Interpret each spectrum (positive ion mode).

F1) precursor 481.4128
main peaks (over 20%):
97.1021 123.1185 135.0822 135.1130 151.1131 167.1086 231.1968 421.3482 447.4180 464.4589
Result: By mass alone: 151.1131 C10H15O+, 123.1185 C9H15+, 97.1021 C7H13+. Retention time: 17.5 min.

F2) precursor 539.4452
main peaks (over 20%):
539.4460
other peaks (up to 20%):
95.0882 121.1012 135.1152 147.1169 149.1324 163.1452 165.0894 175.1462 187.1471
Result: Unassigned. Retention time: 17.7 min.

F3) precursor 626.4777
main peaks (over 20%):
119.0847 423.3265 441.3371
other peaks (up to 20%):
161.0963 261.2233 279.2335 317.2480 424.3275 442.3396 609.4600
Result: Formula candidates: C39H64NO5+ (score 0.61, explains 87%). The first would be C39H60O5 as [M+NH4]+. Assuming C39H64NO5+: main product ions: 441.3371 C29H45O3+, 423.3265 C29H43O2+, 317.2480 C21H33O2+, 279.2335 C18H31O2+, 261.2233 C18H29O+, 161.0963 C11H13O+, 119.0847 C9H11+. Retention time: 17.6 min.

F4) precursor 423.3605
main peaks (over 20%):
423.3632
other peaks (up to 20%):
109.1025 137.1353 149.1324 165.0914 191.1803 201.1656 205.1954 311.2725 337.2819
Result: Best ion formula, uncertain: C30H47O+. Retention time: 17.5 min.
Annotated peaks: m/z 109.1025 C8H13+; m/z 191.1803 C14H23+; m/z 201.1656 C15H21+; m/z 205.1954 C15H25+; m/z 311.2725 C23H35+; m/z 423.3632 C30H47O+ (precursor)

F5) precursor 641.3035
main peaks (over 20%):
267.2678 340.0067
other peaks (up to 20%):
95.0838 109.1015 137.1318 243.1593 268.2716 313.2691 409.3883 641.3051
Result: By mass alone: 109.1015 C8H13+. Retention time: 17.7 min.

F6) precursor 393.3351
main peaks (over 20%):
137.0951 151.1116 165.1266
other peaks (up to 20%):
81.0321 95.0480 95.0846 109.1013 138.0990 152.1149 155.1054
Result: Formula candidates: C25H45O3+ (score 0.75, explains 83%). Assuming C25H45O3+: fragment formulas: 165.1266 C11H17O+, 155.1054 C9H15O2+, 151.1116 C10H15O+, 137.0951 C9H13O+, 109.1013 C8H13+, 95.0846 C7H11+, 95.0480 C6H7O+, 81.0321 C5H5O+. Retention time: 17.4 min.

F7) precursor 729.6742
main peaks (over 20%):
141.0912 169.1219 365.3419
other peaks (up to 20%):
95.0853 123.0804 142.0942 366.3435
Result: Best ion formula, uncertain: C48H89O4+. Retention time: 18.1 min.
Annotated peaks: m/z 95.0853 C7H11+; m/z 123.0804 C8H11O+; m/z 141.0912 C8H13O2+; m/z 169.1219 C10H17O2+; m/z 365.3419 C24H45O2+

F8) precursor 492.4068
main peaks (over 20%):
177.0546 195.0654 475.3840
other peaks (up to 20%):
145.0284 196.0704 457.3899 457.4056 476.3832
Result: Tentatively icosyl (E)-3-(4-hydroxy-3-methoxyphenyl)prop-2-enoate, CCCCCCCCCCCCCCCCCCCCOC(=O)C=Cc1ccc(O)c(OC)c1 or a related isomer (C30H50O4, [M+NH4]+). This scan alone may not settle the call. Retention time: 18.0 min.
Annotated peaks: m/z 177.0546 C10H9O3+; m/z 195.0654 C10H11O4+
Ranked candidates for C30H50O4 [M+NH4]+: icosyl (E)-3-(4-hydroxy-3-methoxyphenyl)prop-2-enoate, CCCCCCCCCCCCCCCCCCCCOC(=O)C=Cc1ccc(O)c(OC)c1 (59%); other (41%)

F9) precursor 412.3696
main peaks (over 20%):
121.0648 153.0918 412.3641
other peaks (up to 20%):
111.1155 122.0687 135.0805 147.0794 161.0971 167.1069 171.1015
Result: Best ion formula, uncertain: C29H47O+. What was isolated is the M+1 isotope of that ion. Retention time: 17.3 min.

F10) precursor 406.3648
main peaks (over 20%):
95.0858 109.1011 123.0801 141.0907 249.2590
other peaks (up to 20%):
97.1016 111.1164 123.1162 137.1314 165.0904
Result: Likely formula C26H44O2 ([M+NH4]+, ion C26H48NO2+). Retention time: 17.4 min.
Annotated peaks: m/z 95.0858 C7H11+; m/z 97.1016 C7H13+; m/z 109.1011 C8H13+; m/z 111.1164 C8H15+; m/z 123.0801 C8H11O+; m/z 123.1162 C9H15+; m/z 137.1314 C10H17+; m/z 141.0907 C8H13O2+; m/z 165.0904 C10H13O2+; m/z 249.2590 C18H33+

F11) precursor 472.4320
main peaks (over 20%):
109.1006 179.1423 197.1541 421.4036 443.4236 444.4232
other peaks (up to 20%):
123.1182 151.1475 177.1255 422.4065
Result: Formula candidates: C28H58NO4+ (score 0.27, explains 76%). By mass alone: 123.1182 C9H15+. Retention time: 17.6 min.

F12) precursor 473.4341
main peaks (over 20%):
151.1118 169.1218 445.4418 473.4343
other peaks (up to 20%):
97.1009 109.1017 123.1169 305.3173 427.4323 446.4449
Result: Best ion formula, uncertain: C32H57O2+. Retention time: 18.0 min.
Annotated peaks: m/z 97.1009 C7H13+; m/z 109.1017 C8H13+; m/z 123.1169 C9H15+; m/z 151.1118 C10H15O+; m/z 169.1218 C10H17O2+; m/z 305.3173 C22H41+; m/z 427.4323 C31H55+; m/z 445.4418 C31H57O+; m/z 473.4343 C32H57O2+ (precursor)

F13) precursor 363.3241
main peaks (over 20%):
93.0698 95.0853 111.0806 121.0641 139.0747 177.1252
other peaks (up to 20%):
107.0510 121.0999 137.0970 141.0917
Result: Formula candidates: C24H43O2+ (score 0.68, explains 72%). Assuming C24H43O2+: fragments: 177.1252 C12H17O+, 141.0917 C8H13O2+, 139.0747 C8H11O2+, 137.0970 C9H13O+, 121.0641 C8H9O+, 111.0806 C7H11O+, 95.0853 C7H11+, 93.0698 C7H9+. Retention time: 17.4 min.

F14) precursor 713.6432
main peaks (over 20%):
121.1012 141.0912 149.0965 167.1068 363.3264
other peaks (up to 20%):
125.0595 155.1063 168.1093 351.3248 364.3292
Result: Formula candidates: C47H85O4+ (score 0.42, explains 94%); C44H89O4S+ (score 0.10, explains 94%). Retention time: 17.6 min.

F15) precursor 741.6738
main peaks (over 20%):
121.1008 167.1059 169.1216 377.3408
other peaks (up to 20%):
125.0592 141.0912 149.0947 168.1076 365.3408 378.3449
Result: Formula candidates: C49H89O4+ (score 0.29, explains 94%); C44H89N2O6+ (score 0.13, explains 96%). Retention time: 18.2 min.

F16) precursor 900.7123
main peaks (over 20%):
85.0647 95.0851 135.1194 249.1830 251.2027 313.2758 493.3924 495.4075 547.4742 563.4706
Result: No confident match or formula. Retention time: 17.9 min.

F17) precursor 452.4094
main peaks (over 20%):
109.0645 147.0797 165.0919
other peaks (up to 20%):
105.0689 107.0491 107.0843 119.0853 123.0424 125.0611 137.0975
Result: Formula candidates: C28H54NO3+ (score 0.76, explains 81%). The first would be C28H53NO3 as [M+H]+. Assuming C28H54NO3+: main product ions: 165.0919 C10H13O2+, 147.0797 C10H11O+, 137.0975 C9H13O+, 125.0611 C7H9O2+, 123.0424 C7H7O2+, 119.0853 C9H11+, 109.0645 C7H9O+, 107.0843 C8H11+, 107.0491 C7H7O+, 105.0689 C8H9+. Retention time: 17.9 min.

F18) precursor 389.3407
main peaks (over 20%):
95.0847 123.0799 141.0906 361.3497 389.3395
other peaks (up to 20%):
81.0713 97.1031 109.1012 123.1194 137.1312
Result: Formula candidates: C26H45O2+ (score 0.81, explains 73%). Assuming C26H45O2+: peaks explained: 361.3497 C25H45O+, 141.0906 C8H13O2+, 137.1312 C10H17+, 123.0799 C8H11O+, 109.1012 C8H13+, 95.0847 C7H11+, 81.0713 C6H9+. Retention time: 17.4 min.

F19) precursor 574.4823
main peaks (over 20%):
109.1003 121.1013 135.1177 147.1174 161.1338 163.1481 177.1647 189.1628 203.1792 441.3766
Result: Best ion formula, uncertain: C36H64NO4+. Retention time: 17.4 min.
Annotated peaks: m/z 109.1003 C8H13+; m/z 135.1177 C10H15+; m/z 147.1174 C11H15+; m/z 163.1481 C12H19+; m/z 177.1647 C13H21+; m/z 189.1628 C14H21+; m/z 203.1792 C15H23+; m/z 441.3766 C30H49O2+

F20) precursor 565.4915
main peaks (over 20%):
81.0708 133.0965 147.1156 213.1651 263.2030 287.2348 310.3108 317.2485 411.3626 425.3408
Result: Best ion formula, uncertain: C34H65N2O4+. Another ion of the same compound would help confirm this. Retention time: 17.7 min.
Annotated peaks: m/z 81.0708 C6H9+; m/z 147.1156 C11H15+; m/z 213.1651 C16H21+; m/z 263.2030 C17H27O2+; m/z 310.3108 C20H40NO+; m/z 425.3408 C24H45N2O4+

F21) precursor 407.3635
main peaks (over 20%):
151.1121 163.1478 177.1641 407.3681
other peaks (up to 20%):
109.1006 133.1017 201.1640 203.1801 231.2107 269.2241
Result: Best ion formula, uncertain: C30H47+. This scan alone may not settle the call. Retention time: 17.8 min.

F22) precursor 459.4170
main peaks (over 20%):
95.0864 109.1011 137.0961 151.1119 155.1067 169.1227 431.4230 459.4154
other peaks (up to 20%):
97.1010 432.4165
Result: Formula candidates: C31H55O2+ (score 0.88, explains 85%). Assuming C31H55O2+: peaks explained: 431.4230 C30H55O+, 169.1227 C10H17O2+, 155.1067 C9H15O2+, 151.1119 C10H15O+, 137.0961 C9H13O+, 109.1011 C8H13+, 97.1010 C7H13+, 95.0864 C7H11+. Losses from the precursor: CO to 431.4230. Retention time: 17.5 min.

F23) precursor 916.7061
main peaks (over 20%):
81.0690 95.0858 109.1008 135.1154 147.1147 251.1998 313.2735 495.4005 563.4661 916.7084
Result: Unknown. Retention time: 18.0 min.

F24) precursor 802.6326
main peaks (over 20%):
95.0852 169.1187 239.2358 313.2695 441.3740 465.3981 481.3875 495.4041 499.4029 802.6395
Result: Best ion formula, uncertain: C45H89NO8P+. Retention time: 17.9 min.
Annotated peaks: m/z 95.0852 C7H11+; m/z 239.2358 C16H31O+; m/z 313.2695 C19H37O3+; m/z 441.3740 C30H49O2+; m/z 465.3981 C29H53O4+; m/z 481.3875 C29H53O5+; m/z 495.4041 C30H55O5+; m/z 802.6395 C45H89NO8P+ (precursor)

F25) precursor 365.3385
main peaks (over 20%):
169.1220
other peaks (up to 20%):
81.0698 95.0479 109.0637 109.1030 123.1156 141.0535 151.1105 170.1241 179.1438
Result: Best ion formula, uncertain: C24H45O2+. This scan alone may not settle the call. Retention time: 17.9 min.
Annotated peaks: m/z 81.0698 C6H9+; m/z 123.1156 C9H15+; m/z 151.1105 C10H15O+; m/z 169.1220 C10H17O2+

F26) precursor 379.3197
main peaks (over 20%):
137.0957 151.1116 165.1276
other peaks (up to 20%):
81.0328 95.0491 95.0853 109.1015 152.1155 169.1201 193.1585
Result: Best ion formula, uncertain: C24H43O3+. Retention time: 17.3 min.
Annotated peaks: m/z 81.0328 C5H5O+; m/z 95.0491 C6H7O+; m/z 95.0853 C7H11+; m/z 109.1015 C8H13+; m/z 137.0957 C9H13O+; m/z 151.1116 C10H15O+; m/z 165.1276 C11H17O+; m/z 169.1201 C10H17O2+; m/z 193.1585 C13H21O+

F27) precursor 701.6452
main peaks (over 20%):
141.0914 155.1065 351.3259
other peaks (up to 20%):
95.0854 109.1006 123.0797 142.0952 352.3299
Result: Formula candidates: C46H85O4+ (score 0.51, explains 92%). The first would be C46H84O4 as [M+H]+. Assuming C46H85O4+: fragment formulas: 351.3259 C23H43O2+, 155.1065 C9H15O2+, 141.0914 C8H13O2+, 123.0797 C8H11O+, 95.0854 C7H11+. Retention time: 17.6 min.

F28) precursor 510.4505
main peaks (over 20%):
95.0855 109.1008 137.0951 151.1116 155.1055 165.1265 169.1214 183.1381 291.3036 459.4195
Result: Best ion formula, uncertain: C31H60NO4+. Retention time: 17.3 min.
Annotated peaks: m/z 95.0855 C7H11+; m/z 109.1008 C8H13+; m/z 137.0951 C9H13O+; m/z 151.1116 C10H15O+; m/z 155.1055 C9H15O2+; m/z 165.1265 C11H17O+; m/z 169.1214 C10H17O2+; m/z 183.1381 C11H19O2+; m/z 291.3036 C21H39+

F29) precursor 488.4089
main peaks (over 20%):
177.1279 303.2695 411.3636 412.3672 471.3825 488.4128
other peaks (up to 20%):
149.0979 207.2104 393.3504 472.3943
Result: Best ion formula, uncertain: C31H54NO3+. Retention time: 17.7 min.
Annotated peaks: m/z 177.1279 C12H17O+; m/z 207.2104 C15H27+; m/z 303.2695 C21H35O+; m/z 393.3504 C29H45+; m/z 411.3636 C29H47O+; m/z 471.3825 C31H51O3+; m/z 488.4128 C31H54NO3+ (precursor)

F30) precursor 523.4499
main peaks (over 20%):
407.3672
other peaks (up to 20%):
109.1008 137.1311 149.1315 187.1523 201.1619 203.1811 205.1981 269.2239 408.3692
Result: Best ion formula, uncertain: C36H59O2+. Retention time: 18.0 min.
Annotated peaks: m/z 109.1008 C8H13+; m/z 137.1311 C10H17+; m/z 201.1619 C15H21+; m/z 203.1811 C15H23+; m/z 269.2239 C20H29+; m/z 407.3672 C30H47+

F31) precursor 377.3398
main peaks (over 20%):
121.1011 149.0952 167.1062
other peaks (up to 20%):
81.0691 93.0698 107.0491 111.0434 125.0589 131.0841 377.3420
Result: Best ion formula, uncertain: C25H45O2+. Retention time: 18.1 min.
Annotated peaks: m/z 81.0691 C6H9+; m/z 93.0698 C7H9+; m/z 107.0491 C7H7O+; m/z 111.0434 C6H7O2+; m/z 125.0589 C7H9O2+; m/z 131.0841 C10H11+; m/z 149.0952 C10H13O+; m/z 167.1062 C10H15O2+; m/z 377.3420 C25H45O2+ (precursor)

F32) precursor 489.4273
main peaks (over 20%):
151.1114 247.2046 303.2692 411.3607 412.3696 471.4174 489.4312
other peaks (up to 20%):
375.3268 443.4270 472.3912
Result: The ion is C32H57O3+. This scan alone may not settle the call. Retention time: 17.7 min.
Annotated peaks: m/z 151.1114 C10H15O+; m/z 247.2046 C17H27O+; m/z 303.2692 C21H35O+; m/z 375.3268 C25H43O2+; m/z 411.3607 C29H47O+; m/z 443.4270 C31H55O+; m/z 471.4174 C32H55O2+; m/z 489.4312 C32H57O3+ (precursor)

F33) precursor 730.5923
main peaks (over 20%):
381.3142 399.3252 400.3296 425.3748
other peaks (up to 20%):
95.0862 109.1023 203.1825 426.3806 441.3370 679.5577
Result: By mass alone: 109.1023 C8H13+, 95.0862 C7H11+. Retention time: 17.5 min.

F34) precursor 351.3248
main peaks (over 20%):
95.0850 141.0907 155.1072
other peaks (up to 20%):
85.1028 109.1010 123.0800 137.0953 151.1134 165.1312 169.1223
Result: Formula candidates: C23H43O2+ (score 0.82, explains 71%). Assuming C23H43O2+: peaks explained: 169.1223 C10H17O2+, 155.1072 C9H15O2+, 141.0907 C8H13O2+, 137.0953 C9H13O+, 123.0800 C8H11O+, 109.1010 C8H13+, 95.0850 C7H11+. Retention time: 17.5 min.

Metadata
Species: Euphorbia milii
Acquired on: Maxis II q-TOF
Preparation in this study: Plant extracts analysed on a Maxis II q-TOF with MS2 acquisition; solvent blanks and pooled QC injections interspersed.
Title: Various plant parts
Repository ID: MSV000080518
